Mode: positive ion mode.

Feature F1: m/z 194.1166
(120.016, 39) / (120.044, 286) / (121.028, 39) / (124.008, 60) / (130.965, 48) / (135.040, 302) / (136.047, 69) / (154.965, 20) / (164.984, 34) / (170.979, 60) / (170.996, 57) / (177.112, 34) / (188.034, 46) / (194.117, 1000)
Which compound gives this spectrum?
C11H16NO2+; most likely C11H15NO2 as [M+H]+. No structure assigned. Observed at 1.7 min.

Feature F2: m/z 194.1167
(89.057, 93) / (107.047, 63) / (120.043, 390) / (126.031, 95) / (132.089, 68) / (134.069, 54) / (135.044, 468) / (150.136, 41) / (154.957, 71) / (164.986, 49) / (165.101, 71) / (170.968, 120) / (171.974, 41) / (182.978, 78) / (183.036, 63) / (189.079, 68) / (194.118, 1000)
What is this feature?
C11H16NO2+; most likely C11H15NO2 as [M+H]+. No structure assigned. Observed at 1.7 min.

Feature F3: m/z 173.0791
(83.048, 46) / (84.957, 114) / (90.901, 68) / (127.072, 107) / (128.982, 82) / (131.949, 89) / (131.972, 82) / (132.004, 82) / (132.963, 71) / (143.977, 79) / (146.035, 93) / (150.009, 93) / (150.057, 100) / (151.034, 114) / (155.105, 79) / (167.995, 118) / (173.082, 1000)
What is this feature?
Ion formula probably C8H13O4+. This scan alone may not settle the call. Observed at 1.7 min.

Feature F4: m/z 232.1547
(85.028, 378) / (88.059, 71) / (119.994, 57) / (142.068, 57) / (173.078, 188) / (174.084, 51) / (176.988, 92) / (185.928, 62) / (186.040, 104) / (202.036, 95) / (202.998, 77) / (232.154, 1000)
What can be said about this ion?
The ion is C11H22NO4+. Observed at 1.7 min.

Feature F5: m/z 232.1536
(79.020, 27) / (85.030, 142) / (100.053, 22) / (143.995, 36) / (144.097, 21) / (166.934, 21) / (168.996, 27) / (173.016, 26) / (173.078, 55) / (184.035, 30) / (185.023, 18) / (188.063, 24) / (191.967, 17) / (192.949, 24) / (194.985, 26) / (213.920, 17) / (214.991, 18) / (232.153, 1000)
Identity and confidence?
Ion formula probably C11H22NO4+. Observed at 1.8 min.

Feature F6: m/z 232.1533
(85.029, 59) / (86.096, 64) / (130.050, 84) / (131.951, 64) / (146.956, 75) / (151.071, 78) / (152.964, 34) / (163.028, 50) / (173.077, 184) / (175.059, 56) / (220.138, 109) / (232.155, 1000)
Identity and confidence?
The ion is C11H22NO4+. This scan alone may not settle the call. Observed at 1.8 min.

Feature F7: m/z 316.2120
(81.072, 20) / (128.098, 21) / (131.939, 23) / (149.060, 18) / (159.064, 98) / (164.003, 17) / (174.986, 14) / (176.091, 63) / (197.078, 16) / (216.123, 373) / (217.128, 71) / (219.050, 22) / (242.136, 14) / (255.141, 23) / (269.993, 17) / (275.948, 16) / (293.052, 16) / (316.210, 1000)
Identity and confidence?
Ion formula probably C16H30NO5+. This scan alone may not settle the call. Observed at 1.9 min.
Peak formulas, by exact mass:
149.060 C9H9O2+
159.064 C7H11O4+
176.091 C7H14NO4+
216.123 C10H18NO4+
316.210 C16H30NO5+ precursor
Candidates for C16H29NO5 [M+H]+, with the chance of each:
COC(=O)CCC(=O)OCCN1C(C)(C)CC(O)CC1(C)C: 26%
C=C(CC(=O)OC)OOCCN1C(C)(C)CC(O)CC1(C)C: 11%
other: 63%

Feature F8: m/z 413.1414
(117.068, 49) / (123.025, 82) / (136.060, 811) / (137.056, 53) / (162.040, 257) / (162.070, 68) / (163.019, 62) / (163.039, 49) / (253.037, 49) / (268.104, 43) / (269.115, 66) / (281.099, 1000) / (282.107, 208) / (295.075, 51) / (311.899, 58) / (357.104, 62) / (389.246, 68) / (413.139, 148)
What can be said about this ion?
[M+H]+ of C15H20N6O8; probably N6-Threonylcarbamoyladenosine, CC(O)C(NC(=O)Nc1ncnc2c1ncn2C1OC(CO)C(O)C1O)C(=O)O or a near isomer. Class: Purine nucleosides. Observed at 1.9 min.
Peak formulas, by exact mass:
136.060 C4H10NO4+
163.039 C9H7O3+
269.115 C13H13N6O+
281.099 C10H13N6O4+
282.107 C12H16N3O5+
357.104 C13H17N4O8+ (C2H4N2 lost)
413.139 C15H21N6O8+ precursor
Candidates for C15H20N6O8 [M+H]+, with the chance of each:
N6-Threonylcarbamoyladenosine, CC(O)C(NC(=O)Nc1ncnc2c1ncn2C1OC(CO)C(O)C1O)C(=O)O: 35%
other: 65%

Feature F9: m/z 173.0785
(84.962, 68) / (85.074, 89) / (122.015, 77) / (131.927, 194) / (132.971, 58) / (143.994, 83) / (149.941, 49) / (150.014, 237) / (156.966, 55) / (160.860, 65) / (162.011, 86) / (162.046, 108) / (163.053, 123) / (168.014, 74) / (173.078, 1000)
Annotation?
Ion formula probably C6H14NaO4+. This spectrum alone may not be enough to confirm it. Observed at 1.9 min.

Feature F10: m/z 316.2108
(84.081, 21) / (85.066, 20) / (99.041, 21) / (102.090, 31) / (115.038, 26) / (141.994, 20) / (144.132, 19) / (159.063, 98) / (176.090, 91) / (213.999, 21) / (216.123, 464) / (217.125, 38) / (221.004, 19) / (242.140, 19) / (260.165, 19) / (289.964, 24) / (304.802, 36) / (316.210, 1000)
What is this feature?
Ion formula probably C16H30NO5+. This scan alone may not settle the call. Observed at 1.9 min.
Peak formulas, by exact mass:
84.081 C5H10N+
85.066 C5H9O+
115.038 C5H7O3+
176.090 C7H14NO4+
216.123 C10H18NO4+
316.210 C16H30NO5+ precursor
Candidates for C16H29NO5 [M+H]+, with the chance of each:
COC(=O)CCC(=O)OCCN1C(C)(C)CC(O)CC1(C)C: 26%
C=C(CC(=O)OC)OOCCN1C(C)(C)CC(O)CC1(C)C: 11%
other: 63%

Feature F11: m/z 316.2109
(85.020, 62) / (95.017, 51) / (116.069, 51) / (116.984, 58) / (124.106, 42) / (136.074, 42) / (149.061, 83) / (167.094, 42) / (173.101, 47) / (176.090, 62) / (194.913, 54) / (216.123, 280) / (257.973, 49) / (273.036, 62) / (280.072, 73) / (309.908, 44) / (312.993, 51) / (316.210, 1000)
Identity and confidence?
Ion formula probably C16H30NO5+. This scan alone may not settle the call. Observed at 1.9 min.

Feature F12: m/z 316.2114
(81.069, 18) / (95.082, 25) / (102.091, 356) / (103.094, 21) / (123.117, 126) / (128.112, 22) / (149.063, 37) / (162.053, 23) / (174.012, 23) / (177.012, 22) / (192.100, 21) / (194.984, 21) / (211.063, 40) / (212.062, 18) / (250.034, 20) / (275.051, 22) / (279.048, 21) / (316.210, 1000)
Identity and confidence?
Ion formula probably C16H30NO5+. This scan alone may not settle the call. Observed at 2.0 min.
Peak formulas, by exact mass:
81.069 C6H9+
102.091 C5H12NO+
123.117 C9H15+
316.210 C16H30NO5+ precursor
Candidates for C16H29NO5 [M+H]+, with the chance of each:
COC(=O)CCC(=O)OCCN1C(C)(C)CC(O)CC1(C)C: 15%
C=C(CC(=O)OC)OOCCN1C(C)(C)CC(O)CC1(C)C: 10%
other: 75%

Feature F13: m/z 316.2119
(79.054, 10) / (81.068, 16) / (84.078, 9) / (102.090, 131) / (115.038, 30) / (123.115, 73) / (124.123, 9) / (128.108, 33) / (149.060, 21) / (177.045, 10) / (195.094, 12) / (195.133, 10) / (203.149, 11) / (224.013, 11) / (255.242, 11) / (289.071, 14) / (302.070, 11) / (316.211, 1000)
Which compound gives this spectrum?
Ion formula probably C16H30NO5+. This scan alone may not settle the call. Observed at 2.0 min.

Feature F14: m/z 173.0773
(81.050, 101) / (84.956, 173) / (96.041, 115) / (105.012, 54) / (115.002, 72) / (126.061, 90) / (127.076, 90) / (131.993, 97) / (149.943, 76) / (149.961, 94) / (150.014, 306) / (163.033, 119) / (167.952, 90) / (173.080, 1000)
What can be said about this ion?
No confident match or formula. Observed at 2.0 min.

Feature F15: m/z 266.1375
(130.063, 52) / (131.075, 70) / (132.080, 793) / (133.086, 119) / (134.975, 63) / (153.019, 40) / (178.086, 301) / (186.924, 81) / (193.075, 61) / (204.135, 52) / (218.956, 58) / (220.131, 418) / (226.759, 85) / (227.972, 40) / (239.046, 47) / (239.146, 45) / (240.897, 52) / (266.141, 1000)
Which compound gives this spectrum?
Ranked ion formulas (unconfirmed): C14H20NO4+ 0.86. Top candidate: [M+H]+ of C14H19NO4. Under C14H20NO4+: fragments: 220.131 C13H18NO2+, 178.086 C10H12NO2+, 153.019 C7H5O4+, 132.080 C9H10N+. Mass differences fit CH2O2 to 220.131. Observed at 2.1 min.

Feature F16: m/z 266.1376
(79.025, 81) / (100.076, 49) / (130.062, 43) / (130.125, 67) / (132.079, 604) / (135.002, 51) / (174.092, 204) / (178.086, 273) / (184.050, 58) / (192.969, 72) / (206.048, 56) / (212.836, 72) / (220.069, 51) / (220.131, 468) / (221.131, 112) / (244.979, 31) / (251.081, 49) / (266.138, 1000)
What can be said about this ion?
Ion formula probably C14H20NO4+. Observed at 2.1 min.
Peak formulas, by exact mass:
100.076 C5H10NO+
174.092 C11H12NO+ (C3H8O3 lost)
178.086 C10H12NO2+ (C4H8O2 lost)
220.131 C13H18NO2+ (CH2O2 lost)
266.138 C14H20NO4+ precursor

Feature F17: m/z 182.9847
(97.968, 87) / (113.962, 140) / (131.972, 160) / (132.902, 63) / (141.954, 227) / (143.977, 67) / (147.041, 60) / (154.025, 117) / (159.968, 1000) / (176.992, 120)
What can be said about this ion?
Likely inorganic or metal-containing ion. Observed at 2.1 min.

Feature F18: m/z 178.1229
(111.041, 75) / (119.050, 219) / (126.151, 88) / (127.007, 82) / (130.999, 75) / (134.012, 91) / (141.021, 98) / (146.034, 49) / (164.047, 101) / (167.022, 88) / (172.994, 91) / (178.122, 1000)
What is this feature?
Ion formula probably C11H16NO+. Observed at 2.1 min.

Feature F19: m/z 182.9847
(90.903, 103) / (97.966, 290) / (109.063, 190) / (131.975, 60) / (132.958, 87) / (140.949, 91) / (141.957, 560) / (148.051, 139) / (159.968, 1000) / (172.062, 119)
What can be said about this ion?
Likely iron adduct ion: FeC5H7N2O2+. Observed at 2.1 min.

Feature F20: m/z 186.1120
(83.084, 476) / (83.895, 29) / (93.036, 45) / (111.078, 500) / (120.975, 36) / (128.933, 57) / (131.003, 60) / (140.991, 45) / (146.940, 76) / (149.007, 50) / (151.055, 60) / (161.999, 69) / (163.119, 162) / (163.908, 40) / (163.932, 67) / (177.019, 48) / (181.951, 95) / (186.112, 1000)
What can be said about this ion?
Ion formula probably C9H16NO3+. Observed at 2.2 min.

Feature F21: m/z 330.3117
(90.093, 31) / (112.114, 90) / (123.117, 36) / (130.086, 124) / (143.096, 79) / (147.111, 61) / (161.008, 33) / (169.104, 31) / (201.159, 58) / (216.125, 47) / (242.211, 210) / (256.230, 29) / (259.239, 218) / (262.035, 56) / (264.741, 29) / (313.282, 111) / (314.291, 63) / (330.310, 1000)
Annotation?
Ion formula probably C18H40N3O2+. Observed at 2.2 min.
Peak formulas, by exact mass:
123.117 C9H15+
130.086 C6H12NO2+
201.159 C10H21N2O2+
242.211 C14H28NO2+ (C4H12N2 lost)
259.239 C14H31N2O2+ (C4H9N lost)
313.282 C18H37N2O2+ (NH3 lost)
330.310 C18H40N3O2+ precursor

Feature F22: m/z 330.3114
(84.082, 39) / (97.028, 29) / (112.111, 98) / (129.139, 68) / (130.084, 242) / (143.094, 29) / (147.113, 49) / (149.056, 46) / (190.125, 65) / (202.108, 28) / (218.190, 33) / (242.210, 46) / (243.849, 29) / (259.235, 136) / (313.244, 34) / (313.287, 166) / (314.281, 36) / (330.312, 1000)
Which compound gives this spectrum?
Low-mass fragments fit 129.139 C7H17N2+, 112.111 C7H14N+. Observed at 2.3 min.

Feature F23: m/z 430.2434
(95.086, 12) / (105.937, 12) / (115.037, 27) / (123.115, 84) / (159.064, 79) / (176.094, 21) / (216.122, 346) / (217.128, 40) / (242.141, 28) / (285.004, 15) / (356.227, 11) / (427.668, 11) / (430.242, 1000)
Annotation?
Likely COC(=O)CCC(=O)OCCN1C(C)(C)CC(OC(=O)CCC(=O)OC)CC1(C)C (C21H35NO8, [M+H]+). Observed at 2.3 min.
Peak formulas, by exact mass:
115.037 C5H7O3+ from *C(=O)CCC(=O)OC
123.115 C9H15+
159.064 C7H11O4+ from *CCOC(=O)CCC(=O)OC
216.122 C10H18NO4+
430.242 C21H36NO8+ precursor
Candidates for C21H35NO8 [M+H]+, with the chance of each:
COC(=O)CCC(=O)OCCN1C(C)(C)CC(OC(=O)CCC(=O)OC)CC1(C)C: 76%
other: 24%

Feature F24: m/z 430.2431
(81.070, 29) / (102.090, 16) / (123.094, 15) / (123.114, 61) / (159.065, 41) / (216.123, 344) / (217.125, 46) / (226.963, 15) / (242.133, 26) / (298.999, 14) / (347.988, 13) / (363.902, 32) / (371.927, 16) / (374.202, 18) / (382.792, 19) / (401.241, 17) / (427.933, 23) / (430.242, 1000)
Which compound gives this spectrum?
Likely COC(=O)CCC(=O)OCCN1C(C)(C)CC(OC(=O)CCC(=O)OC)CC1(C)C (C21H35NO8, [M+H]+). This scan alone may not settle the call. Observed at 2.3 min.
Peak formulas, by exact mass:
81.070 C6H9+
102.090 C5H12NO+
159.065 C7H11O4+ from *CCOC(=O)CCC(=O)OC
216.123 C10H18NO4+
430.242 C21H36NO8+ precursor
Candidates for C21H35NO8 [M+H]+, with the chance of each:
COC(=O)CCC(=O)OCCN1C(C)(C)CC(OC(=O)CCC(=O)OC)CC1(C)C: 73%
other: 27%

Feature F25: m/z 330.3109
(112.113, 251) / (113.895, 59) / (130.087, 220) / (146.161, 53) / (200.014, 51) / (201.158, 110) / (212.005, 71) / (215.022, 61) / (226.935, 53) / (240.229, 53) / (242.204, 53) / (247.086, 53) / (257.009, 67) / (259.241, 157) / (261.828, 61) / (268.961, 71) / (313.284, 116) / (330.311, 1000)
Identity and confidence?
Mass differences fit NH3 to 313.284. Observed at 2.3 min.

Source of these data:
Sample origin: Mus musculus
Instrument: maXis
Study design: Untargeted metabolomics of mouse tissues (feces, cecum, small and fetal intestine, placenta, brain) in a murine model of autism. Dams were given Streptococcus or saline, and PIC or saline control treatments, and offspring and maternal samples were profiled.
Title: CalTech murine model autism study
Tags: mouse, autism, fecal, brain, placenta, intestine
